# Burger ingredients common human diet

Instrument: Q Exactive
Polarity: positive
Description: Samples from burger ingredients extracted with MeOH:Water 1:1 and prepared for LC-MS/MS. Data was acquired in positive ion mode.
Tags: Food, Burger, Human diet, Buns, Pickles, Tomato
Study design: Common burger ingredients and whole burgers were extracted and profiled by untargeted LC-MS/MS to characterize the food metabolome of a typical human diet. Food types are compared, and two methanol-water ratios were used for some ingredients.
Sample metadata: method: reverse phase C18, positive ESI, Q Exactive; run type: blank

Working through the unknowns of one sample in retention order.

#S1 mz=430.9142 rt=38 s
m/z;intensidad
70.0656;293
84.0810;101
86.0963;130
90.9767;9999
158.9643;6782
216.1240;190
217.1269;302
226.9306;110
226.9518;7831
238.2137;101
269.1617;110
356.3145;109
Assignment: Reads as salt cluster ion (C6H6O12Na7+).

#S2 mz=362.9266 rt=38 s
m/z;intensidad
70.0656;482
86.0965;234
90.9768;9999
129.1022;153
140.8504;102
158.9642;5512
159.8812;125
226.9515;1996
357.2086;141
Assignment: Likely inorganic or metal-containing ion.

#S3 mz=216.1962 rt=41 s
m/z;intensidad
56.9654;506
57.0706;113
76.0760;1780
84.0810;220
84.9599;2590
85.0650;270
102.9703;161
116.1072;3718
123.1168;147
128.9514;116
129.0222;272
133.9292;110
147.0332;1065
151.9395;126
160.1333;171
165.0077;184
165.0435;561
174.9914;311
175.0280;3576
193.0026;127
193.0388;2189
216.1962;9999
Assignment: Likely formula C12H25NO2 ([M+H]+, ion C12H26NO2+).

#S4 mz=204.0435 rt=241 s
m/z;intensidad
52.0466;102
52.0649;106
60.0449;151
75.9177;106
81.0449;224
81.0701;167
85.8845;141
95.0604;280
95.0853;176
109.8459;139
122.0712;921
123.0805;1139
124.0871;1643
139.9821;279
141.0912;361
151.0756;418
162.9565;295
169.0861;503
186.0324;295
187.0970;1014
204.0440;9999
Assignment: Tentative composition C6H10N3O3S+. This scan alone may not settle the call.

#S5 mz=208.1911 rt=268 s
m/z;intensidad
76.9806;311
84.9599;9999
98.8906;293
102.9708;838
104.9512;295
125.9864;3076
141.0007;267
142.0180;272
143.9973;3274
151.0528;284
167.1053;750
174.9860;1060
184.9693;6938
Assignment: Likely inorganic or metal-containing ion.

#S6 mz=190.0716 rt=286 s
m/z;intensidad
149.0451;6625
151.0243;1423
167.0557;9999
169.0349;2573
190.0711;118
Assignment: Likely siloxane background ion.

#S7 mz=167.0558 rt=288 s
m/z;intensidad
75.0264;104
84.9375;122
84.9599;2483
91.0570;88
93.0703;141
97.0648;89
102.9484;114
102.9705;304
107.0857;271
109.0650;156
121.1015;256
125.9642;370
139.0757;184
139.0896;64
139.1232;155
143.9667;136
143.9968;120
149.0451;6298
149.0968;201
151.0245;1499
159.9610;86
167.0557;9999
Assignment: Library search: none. Formula: undetermined. Precursor loses H2O to 149.0451. By mass alone: 149.0451 C5H9O5+.

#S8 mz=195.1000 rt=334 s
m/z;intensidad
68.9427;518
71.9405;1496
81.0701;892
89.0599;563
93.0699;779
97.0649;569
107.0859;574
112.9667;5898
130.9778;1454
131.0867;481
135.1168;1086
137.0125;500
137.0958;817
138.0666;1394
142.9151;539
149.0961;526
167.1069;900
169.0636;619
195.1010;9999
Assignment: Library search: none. Formula: undetermined. By mass alone: 167.1069 C10H15O2+, 149.0961 C10H13O+, 138.0666 C6H8N3O+, 137.0958 C9H13O+, 135.1168 C10H15+, 107.0859 C8H11+, 97.0649 C6H9O+, 93.0699 C7H9+, 89.0599 C4H9O2+, 81.0701 C6H9+.

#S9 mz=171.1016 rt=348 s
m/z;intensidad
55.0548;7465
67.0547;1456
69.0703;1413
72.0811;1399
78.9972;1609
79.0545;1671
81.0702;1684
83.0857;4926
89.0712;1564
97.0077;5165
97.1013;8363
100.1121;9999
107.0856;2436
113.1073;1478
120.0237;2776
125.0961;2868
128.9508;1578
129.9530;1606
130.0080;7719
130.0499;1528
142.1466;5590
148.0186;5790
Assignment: The ion is C9H15O3+. This scan alone may not settle the call. Much of the strong signal is not assigned to this ion.

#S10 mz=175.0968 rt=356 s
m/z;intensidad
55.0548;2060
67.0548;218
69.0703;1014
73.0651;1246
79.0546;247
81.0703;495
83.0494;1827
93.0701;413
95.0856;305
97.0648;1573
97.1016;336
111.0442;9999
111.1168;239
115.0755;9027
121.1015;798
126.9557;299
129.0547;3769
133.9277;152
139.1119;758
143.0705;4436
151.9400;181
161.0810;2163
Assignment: Likely Dimethyl adipate, COC(=O)CCCCC(=O)OC (C8H14O4, [M+H]+). Class: Fatty Acyls.
Peak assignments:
  161.0810 = C7H13O4+
  143.0705 = C7H11O3+
  129.0547 = C6H9O3+
  115.0755 = C6H11O2+ from *CCCCC(=O)OC
  111.0442 = C6H7O2+
  97.0648 = C6H9O+
  93.0701 = C7H9+
  83.0494 = C5H7O+
  81.0703 = C6H9+
  73.0651 = C4H9O+
  69.0703 = C5H9+
  55.0548 = C4H7+
Possible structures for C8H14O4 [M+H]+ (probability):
  0.75 Dimethyl adipate, COC(=O)CCCCC(=O)OC
  0.25 other

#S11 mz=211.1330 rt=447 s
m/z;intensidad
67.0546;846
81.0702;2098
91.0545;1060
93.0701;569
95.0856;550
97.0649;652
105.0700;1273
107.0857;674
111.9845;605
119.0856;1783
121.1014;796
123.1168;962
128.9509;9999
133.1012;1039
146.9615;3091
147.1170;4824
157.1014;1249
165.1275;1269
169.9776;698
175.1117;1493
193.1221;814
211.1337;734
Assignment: The ion is C12H19O3+.
Peak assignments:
  211.1337 = C12H19O3+ (precursor)
  193.1221 = C12H17O2+
  175.1117 = C12H15O+
  165.1275 = C11H17O+
  157.1014 = C12H13+
  147.1170 = C11H15+
  133.1012 = C10H13+
  123.1168 = C9H15+
  119.0856 = C9H11+
  107.0857 = C8H11+
  105.0700 = C8H9+
  97.0649 = C6H9O+
  95.0856 = C7H11+
  93.0701 = C7H9+
  91.0545 = C7H7+
  81.0702 = C6H9+
  67.0546 = C5H7+

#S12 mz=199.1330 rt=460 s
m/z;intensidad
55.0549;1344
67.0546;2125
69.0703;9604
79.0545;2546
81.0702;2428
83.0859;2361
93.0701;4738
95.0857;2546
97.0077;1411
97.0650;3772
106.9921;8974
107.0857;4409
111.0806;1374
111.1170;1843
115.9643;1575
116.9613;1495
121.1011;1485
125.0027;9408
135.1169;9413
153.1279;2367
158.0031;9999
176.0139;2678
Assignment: The ion is C11H19O3+.
Peak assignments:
  153.1279 = C10H17O+
  135.1169 = C10H15+
  111.1170 = C8H15+
  111.0806 = C7H11O+
  107.0857 = C8H11+
  97.0650 = C6H9O+
  95.0857 = C7H11+
  93.0701 = C7H9+
  83.0859 = C6H11+
  81.0702 = C6H9+
  79.0545 = C6H7+
  69.0703 = C5H9+
  67.0546 = C5H7+
  55.0549 = C4H7+
Possible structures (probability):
  0.21 Undecanedioic acid, O=C(O)CCCCCCCCCC(=O)O as [M+H-H2O]+
  0.04 O=C1CCCCCCCCCOC1=O as [M+H]+ (in silico)
  0.75 other

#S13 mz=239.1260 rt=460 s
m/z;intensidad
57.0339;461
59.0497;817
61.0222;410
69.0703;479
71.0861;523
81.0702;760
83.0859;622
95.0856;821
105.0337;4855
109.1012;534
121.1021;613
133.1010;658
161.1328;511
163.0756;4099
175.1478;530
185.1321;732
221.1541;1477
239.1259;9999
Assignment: Likely Undecanedioic acid, O=C(O)CCCCCCCCCC(=O)O (C11H20O4, [M+Na]+). Another ion of the same compound would help confirm this.
Peak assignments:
  239.1259 = C11H20NaO4+ (precursor)
  133.1010 = C10H13+
  109.1012 = C8H13+
  105.0337 = C7H5O+
  95.0856 = C7H11+
  83.0859 = C6H11+
  81.0702 = C6H9+
  71.0861 = C5H11+
  69.0703 = C5H9+
  59.0497 = C3H7O+
  57.0339 = C3H5O+

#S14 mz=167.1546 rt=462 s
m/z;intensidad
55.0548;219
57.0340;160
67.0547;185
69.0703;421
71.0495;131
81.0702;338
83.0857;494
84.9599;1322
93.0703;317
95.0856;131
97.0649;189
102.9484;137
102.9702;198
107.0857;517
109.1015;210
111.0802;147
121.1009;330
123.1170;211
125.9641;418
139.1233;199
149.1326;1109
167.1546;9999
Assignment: Tentative composition C10H19N2+. The call may need more than this one scan.

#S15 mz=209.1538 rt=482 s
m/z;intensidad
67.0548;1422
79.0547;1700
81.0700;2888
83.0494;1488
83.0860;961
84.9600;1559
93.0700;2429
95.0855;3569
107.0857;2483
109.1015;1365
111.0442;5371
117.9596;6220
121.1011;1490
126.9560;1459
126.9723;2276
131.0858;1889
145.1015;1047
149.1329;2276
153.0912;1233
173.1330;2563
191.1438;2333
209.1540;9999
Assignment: The ion is C13H21O2+.
Peak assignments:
  209.1540 = C13H21O2+ (precursor)
  191.1438 = C13H19O+
  173.1330 = C13H17+
  153.0912 = C9H13O2+
  149.1329 = C11H17+
  145.1015 = C11H13+
  131.0858 = C10H11+
  111.0442 = C6H7O2+
  109.1015 = C8H13+
  107.0857 = C8H11+
  95.0855 = C7H11+
  93.0700 = C7H9+
  83.0860 = C6H11+
  83.0494 = C5H7O+
  81.0700 = C6H9+
  79.0547 = C6H7+
  67.0548 = C5H7+

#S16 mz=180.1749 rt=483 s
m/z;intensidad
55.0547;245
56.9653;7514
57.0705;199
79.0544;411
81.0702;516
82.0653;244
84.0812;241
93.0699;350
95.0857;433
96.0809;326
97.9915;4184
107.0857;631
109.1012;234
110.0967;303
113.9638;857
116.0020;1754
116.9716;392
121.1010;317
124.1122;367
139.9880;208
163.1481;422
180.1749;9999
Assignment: The ion is C12H22N+. Another ion of the same compound would help confirm this. Much of the strong signal is not assigned to this ion.

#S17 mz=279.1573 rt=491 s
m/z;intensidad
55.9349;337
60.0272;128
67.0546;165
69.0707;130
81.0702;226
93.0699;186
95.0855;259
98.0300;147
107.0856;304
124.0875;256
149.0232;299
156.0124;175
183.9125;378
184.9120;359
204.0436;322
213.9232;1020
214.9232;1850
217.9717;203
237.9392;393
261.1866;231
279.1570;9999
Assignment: The ion is C14H24NaO4+. Another ion of the same compound would help confirm this.

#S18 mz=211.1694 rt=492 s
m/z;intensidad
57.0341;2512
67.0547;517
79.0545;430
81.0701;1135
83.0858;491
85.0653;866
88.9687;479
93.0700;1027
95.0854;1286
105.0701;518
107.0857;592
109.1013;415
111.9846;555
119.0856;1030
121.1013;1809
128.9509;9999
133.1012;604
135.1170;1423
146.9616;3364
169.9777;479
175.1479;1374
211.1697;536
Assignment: Tentative composition C13H23O2+. Much of the strong signal is not assigned to this ion.

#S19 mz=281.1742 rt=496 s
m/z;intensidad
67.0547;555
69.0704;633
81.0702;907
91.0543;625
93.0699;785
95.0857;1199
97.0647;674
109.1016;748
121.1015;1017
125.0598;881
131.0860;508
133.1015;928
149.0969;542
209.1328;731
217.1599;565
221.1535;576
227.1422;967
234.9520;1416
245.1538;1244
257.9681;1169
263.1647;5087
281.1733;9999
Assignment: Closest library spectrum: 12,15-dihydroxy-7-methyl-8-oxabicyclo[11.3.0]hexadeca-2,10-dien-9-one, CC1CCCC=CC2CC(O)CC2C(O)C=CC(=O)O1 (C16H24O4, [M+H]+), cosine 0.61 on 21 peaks; too weak to name it. Candidate ion formulas, none certain: C16H25O4+ (76% of fragment height). Top candidate: [M+H]+ of C16H24O4. If C16H25O4+: assigned ions: 263.1647 C16H23O3+, 245.1538 C16H21O2+, 221.1535 C14H21O2+, 217.1599 C15H21O+, 209.1328 C16H17+, 149.0969 C10H13O+, 133.1015 C10H13+, 131.0860 C10H11+, 125.0598 C7H9O2+, 109.1016 C8H13+, 97.0647 C6H9O+, 95.0857 C7H11+, 93.0699 C7H9+, 91.0543 C7H7+, 81.0702 C6H9+, 69.0704 C5H9+, 67.0547 C5H7+. Precursor loses H2O to 263.1647, 2 H2O to 245.1538, 3 H2O to 227.1422, C2H4O2 to 221.1535.

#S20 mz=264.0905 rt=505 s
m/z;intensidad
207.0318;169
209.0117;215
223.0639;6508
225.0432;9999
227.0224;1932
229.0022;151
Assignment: Likely siloxane background ion.

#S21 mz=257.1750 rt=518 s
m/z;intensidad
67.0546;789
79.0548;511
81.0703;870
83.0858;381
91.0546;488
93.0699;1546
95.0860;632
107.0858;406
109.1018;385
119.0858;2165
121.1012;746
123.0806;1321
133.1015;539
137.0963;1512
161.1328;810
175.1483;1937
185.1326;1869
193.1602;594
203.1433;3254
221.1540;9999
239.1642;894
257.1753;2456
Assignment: Tentatively the lipid FA 14:2;O2 (C14H24O4, [M+H]+).
Peak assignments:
  257.1753 = C14H25O4+ (precursor)
  239.1642 = C14H23O3+
  221.1540 = C14H21O2+
  203.1433 = C14H19O+
  185.1326 = C14H17+
  175.1483 = C13H19+
  161.1328 = C12H17+
  137.0963 = C9H13O+
  133.1015 = C10H13+
  123.0806 = C8H11O+
  119.0858 = C9H11+
  107.0858 = C8H11+
  95.0860 = C7H11+
  93.0699 = C7H9+
  91.0546 = C7H7+
  81.0703 = C6H9+
  79.0548 = C6H7+
  67.0546 = C5H7+

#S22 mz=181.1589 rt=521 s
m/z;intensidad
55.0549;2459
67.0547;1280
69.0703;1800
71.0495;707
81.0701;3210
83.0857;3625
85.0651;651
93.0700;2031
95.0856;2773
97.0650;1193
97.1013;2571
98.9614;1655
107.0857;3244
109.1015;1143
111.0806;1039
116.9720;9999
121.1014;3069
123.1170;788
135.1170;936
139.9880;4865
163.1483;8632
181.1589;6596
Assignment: The ion is C12H21O+.
Peak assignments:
  181.1589 = C12H21O+ (precursor)
  163.1483 = C12H19+
  135.1170 = C10H15+
  123.1170 = C9H15+
  111.0806 = C7H11O+
  109.1015 = C8H13+
  107.0857 = C8H11+
  97.1013 = C7H13+
  97.0650 = C6H9O+
  95.0856 = C7H11+
  93.0700 = C7H9+
  85.0651 = C5H9O+
  83.0857 = C6H11+
  81.0701 = C6H9+
  71.0495 = C4H7O+
  69.0703 = C5H9+
  67.0547 = C5H7+
  55.0549 = C4H7+
